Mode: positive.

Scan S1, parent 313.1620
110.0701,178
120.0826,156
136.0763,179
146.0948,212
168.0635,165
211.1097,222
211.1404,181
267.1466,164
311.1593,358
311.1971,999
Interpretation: No confident formula. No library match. RT = 187 s

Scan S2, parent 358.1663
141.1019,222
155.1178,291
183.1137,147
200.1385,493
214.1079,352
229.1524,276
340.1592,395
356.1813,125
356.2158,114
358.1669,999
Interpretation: No confident formula. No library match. RT = 188 s

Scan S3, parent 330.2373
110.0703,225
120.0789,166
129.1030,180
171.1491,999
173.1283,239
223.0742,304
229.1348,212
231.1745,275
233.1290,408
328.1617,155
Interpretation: Tentative composition C16H32N3O4+. A better scan would help confirm this. RT = 191 s

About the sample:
Organism or sample type: Homo sapiens
Acquired on: maXis
Material: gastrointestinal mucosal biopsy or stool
Method: aqueous extract, maXis
Study: Human dataset
